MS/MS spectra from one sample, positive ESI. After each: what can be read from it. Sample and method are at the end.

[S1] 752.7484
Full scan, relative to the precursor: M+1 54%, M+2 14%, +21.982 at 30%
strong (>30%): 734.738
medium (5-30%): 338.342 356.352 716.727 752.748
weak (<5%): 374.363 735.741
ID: Tentatively the lipid Cer 48:0;O3 (C48H97NO4, [M+H]+). (p = 0.61). RT 10.3 min. Collision energy 23.
Annotated peaks: 752.748 C48H98NO4+ (precursor); 734.738 C48H96NO3+; 716.727 C48H94NO2+; 374.363 C22H48NO3+; 356.352 C22H46NO2+; 338.342 C22H44NO+

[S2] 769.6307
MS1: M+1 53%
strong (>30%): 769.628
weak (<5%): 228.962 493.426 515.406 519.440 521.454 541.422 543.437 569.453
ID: Best ion formula, uncertain: C47H86NaO6+. RT 10.6 min. Collision energy 23.
Annotated peaks: 769.628 C47H86NaO6+ (precursor); 569.453 C35H62NaO4+; 543.437 C33H60NaO4+; 541.422 C33H58NaO4+; 521.454 C31H62NaO4+; 515.406 C31H56NaO4+; 493.426 C31H57O4+

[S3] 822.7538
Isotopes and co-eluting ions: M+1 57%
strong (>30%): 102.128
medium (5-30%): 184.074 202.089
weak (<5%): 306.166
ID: Best ion formula, uncertain: C51H100NO6+. (p = 0.87). RT 10.5 min. Collision energy 23.
Annotated peaks: 102.128 C6H16N+

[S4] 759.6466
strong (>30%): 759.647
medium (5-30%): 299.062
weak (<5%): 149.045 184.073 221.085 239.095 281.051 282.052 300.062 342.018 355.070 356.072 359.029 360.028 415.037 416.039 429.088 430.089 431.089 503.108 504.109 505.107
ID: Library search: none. No formula scored well. The spectrum may be mixed. RT 10.8 min. Collision energy 23.

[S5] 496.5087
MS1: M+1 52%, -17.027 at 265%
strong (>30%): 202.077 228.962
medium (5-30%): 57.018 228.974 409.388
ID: Ion formula C32H66NO2+; adduct and structure open. This ion alone may not settle the call. RT 10.0 min. Collision energy 23.

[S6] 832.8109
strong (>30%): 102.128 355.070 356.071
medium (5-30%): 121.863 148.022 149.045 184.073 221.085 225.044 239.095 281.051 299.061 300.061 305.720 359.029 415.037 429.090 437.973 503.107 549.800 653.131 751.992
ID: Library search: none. No formula scored well. The spectrum may be mixed. RT 10.7 min. Collision energy 23.

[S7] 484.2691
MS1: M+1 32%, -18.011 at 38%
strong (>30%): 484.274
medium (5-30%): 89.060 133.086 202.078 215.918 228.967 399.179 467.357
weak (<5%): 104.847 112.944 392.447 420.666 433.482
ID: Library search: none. No formula scored well. RT 10.3 min. Collision energy 23.

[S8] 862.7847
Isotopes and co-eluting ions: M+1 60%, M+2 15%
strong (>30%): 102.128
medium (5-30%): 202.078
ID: Best ion formula, uncertain: C54H104NO6+. (p = 0.64). RT 10.8 min. Collision energy 23.

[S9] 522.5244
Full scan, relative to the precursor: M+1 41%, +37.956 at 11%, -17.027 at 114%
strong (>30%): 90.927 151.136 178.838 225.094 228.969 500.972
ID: Reads as inorganic or metal-containing ion. (p = 0.65). RT 10.1 min. Collision energy 23.

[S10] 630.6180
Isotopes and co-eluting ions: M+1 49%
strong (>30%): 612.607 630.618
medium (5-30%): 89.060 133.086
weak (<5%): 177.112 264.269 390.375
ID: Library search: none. No formula scored well. Mass differences fit H2O to 612.607. RT 10.2 min. Collision energy 23.

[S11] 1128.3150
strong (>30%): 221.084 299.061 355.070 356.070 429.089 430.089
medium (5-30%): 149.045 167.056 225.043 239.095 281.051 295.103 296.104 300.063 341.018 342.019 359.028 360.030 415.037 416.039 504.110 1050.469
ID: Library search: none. No formula scored well. RT 10.2 min. Collision energy 23.

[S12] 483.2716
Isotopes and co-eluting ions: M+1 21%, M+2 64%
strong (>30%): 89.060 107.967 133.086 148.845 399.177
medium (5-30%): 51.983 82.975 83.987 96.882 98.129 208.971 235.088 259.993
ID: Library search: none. No formula scored well. RT 10.8 min. Collision energy 23.

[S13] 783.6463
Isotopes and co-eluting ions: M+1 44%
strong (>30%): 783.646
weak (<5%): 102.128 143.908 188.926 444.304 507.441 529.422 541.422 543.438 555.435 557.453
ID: C48H88NaO6+; most likely C48H88O6 as [M+Na]+. No structure assigned. (p = 0.82). RT 10.9 min. Collision energy 23.
Annotated peaks: 783.646 C48H88NaO6+ (precursor); 557.453 C34H62NaO4+; 543.438 C33H60NaO4+; 541.422 C33H58NaO4+; 529.422 C32H58NaO4+; 507.441 C32H59O4+

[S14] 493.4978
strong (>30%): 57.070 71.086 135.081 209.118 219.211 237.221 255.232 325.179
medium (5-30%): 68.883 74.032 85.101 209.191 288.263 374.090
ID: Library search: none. No formula scored well. The spectrum may be mixed. RT 10.2 min. Collision energy 23.

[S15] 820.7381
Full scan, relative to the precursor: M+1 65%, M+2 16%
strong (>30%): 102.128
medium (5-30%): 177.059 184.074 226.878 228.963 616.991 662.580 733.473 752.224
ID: Best ion formula, uncertain: C51H98NO6+. (p = 0.71). RT 10.2 min. Collision energy 23.
Annotated peaks: 184.074 C9H12O4+•

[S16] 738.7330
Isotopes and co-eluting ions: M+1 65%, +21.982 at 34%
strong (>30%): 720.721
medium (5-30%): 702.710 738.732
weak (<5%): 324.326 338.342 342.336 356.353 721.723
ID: Tentatively the lipid Cer 47:0;O3 (C47H95NO4, [M+H]+). (p = 0.58). RT 10.1 min. Collision energy 23.
Annotated peaks: 738.732 C47H96NO4+ (precursor); 720.721 C47H94NO3+; 702.710 C47H92NO2+; 356.353 C22H46NO2+; 342.336 C21H44NO2+; 338.342 C22H44NO+; 324.326 C21H42NO+

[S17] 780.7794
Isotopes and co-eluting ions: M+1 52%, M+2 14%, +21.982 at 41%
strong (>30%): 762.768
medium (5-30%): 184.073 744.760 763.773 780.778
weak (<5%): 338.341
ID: Tentatively the lipid Cer 50:0;O3 (C50H101NO4, [M+H]+). (p = 0.55). RT 10.7 min. Collision energy 23.
Annotated peaks: 780.778 C50H102NO4+ (precursor); 762.768 C50H100NO3+; 744.760 C50H98NO2+; 338.341 C22H44NO+

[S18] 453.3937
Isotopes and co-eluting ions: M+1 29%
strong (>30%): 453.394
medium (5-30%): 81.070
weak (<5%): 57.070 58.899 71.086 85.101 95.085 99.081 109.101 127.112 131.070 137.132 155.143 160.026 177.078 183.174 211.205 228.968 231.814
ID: Best ion formula, uncertain: C28H53O4+. RT 10.2 min. Collision energy 23.
Annotated peaks: 453.394 C28H53O4+ (precursor); 183.174 C12H23O+; 155.143 C10H19O+; 137.132 C10H17+; 131.070 C6H11O3+; 127.112 C8H15O+; 109.101 C8H13+; 99.081 C6H11O+; 95.085 C7H11+; 85.101 C6H13+; 81.070 C6H9+; 71.086 C5H11+; 57.070 C4H9+

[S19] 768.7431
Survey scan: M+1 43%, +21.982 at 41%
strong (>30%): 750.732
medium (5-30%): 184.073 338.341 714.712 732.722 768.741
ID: Probably Cer 48:0;O4, C48H97NO5, as [M+H]+. (p = 0.79). RT 10.1 min. Collision energy 23.
Annotated peaks: 768.741 C48H98NO5+ (precursor); 750.732 C48H96NO4+; 732.722 C48H94NO3+; 714.712 C48H92NO2+; 338.341 C22H44NO+

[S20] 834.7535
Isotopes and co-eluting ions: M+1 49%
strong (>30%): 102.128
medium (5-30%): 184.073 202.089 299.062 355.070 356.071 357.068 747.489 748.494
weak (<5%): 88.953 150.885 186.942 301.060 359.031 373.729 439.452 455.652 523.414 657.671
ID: Best ion formula, uncertain: C52H100NO6+. (p = 0.79). RT 10.4 min. Collision energy 23.
Annotated peaks: 439.452 C29H59O2+; 102.128 C6H16N+

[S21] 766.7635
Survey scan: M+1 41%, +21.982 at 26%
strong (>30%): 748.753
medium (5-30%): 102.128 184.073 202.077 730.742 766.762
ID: Probably Cer 49:0;O3, C49H99NO4, as [M+H]+. (p = 0.76). RT 10.5 min. Collision energy 23.
Annotated peaks: 766.762 C49H100NO4+ (precursor); 748.753 C49H98NO3+; 730.742 C49H96NO2+; 102.128 C6H16N+

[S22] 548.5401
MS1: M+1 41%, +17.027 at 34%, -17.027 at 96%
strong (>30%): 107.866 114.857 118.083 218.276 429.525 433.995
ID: Best ion formula, uncertain: C36H70NO2+. This ion alone may not settle the call. Much of the strong signal is not assigned to this ion. RT 10.2 min. Collision energy 23.

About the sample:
Organism: Homo sapiens
Acquired on: Thermo Orbitrap Exploris 240
Sample metadata: material: cultured fibroblast cells; treatment: HCMV infection (TB40/E-GFP); strain: HFF-hTERT fibroblasts; time: 24 hours post infection; chromatography: Reversed phase; Phenomenex Kinetex C18 (100 x 2.1mm,2.6um)
Dataset: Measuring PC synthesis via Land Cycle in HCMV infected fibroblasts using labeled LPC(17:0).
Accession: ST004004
